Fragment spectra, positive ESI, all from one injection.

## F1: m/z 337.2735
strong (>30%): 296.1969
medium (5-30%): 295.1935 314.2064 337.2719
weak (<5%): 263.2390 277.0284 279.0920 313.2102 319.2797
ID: Ion formula probably C21H37O3+. This ion alone may not settle the call. Much of the strong signal is not assigned to this ion. tR 134 s.

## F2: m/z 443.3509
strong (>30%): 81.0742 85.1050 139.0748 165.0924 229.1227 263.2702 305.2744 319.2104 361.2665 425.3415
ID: The ion is C29H47O3+. tR 135 s.

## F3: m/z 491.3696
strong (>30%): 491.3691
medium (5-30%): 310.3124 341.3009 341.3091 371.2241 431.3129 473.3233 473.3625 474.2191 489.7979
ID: Not annotated. tR 149 s.

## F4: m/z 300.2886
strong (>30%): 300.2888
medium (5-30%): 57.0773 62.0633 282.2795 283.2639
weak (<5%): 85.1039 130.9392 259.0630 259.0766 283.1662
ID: C18H38NO2+; most likely C18H37NO2 as [M+H]+. No structure assigned. tR 138 s.

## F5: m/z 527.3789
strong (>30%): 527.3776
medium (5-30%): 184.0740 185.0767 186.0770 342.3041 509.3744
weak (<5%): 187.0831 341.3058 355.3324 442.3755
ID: No confident match or formula. tR 132 s.

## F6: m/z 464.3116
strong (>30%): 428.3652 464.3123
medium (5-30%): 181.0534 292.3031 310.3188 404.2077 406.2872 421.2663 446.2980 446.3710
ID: Ion formula probably C23H47NO6P+. This scan alone may not settle the call. tR 151 s.

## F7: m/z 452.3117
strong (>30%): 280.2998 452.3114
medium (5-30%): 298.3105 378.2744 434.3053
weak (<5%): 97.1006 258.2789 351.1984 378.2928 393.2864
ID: A weak lead: LPE O-17:1, C22H46NO6P, [M+H]+. (p = 0.62). tR 139 s.
Peak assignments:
258.2789 C16H36NO+ loss of C6H11O5P
280.2998 C19H38N+ loss of C3H9O6P
298.3105 C19H40NO+ loss of C3H7O5P
434.3053 C22H45NO5P+ loss of H2O
452.3114 C22H47NO6P+ (precursor)

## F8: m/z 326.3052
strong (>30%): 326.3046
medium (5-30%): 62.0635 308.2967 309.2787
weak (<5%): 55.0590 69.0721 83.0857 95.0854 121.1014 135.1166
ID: The ion is C20H40NO2+. Likely class: Organonitrogen compounds. (p = 1.00). tR 151 s.
Peak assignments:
83.0857 C6H11+
95.0854 C7H11+
121.1014 C9H13+
135.1166 C10H15+ loss of C10H25NO2
308.2967 C20H38NO+ loss of H2O
309.2787 C20H37O2+ loss of NH3
326.3046 C20H40NO2+ (precursor)

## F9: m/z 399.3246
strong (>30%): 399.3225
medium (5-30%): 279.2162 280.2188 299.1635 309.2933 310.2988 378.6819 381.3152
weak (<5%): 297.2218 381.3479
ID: Neutral losses: H2O to 381.3152. tR 139 s.

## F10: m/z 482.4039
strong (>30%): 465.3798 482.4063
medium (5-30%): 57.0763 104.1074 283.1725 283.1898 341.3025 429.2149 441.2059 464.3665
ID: The ion is C25H56NO7+. This scan alone may not settle the call. (p = 0.91). tR 131 s.
Peak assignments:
465.3798 C25H53O7+ loss of NH3
482.4063 C25H56NO7+ (precursor)

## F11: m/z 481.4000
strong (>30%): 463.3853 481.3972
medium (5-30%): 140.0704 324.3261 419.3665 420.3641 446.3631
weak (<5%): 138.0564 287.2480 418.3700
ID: Neutral losses: H2O + NH3 to 446.3631. tR 140 s.

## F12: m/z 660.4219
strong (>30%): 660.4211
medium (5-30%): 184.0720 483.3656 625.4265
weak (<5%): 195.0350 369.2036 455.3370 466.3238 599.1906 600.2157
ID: Ion formula probably C34H63NO9P+. tR 130 s.

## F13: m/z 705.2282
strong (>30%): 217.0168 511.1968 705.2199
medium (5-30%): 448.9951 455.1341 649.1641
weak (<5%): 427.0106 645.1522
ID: Neutral losses: C4H8 to 649.1641. Formula candidates: C27H47O17P2+, score 0.40; C32H43NaO14P+, score 0.32. tR 130 s.

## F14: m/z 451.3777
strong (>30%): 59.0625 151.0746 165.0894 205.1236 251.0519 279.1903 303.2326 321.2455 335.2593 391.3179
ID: Ion formula probably C28H51O4+. This scan alone may not settle the call. tR 146 s.

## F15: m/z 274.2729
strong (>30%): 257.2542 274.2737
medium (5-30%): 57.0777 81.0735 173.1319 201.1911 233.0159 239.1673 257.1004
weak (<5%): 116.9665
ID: Ion formula probably C16H36NO2+. This scan alone may not settle the call. tR 136 s.

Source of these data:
Species named by the depositors: Homo sapiens/Rattus norvegicus
Method: QTOF positive mode
Study: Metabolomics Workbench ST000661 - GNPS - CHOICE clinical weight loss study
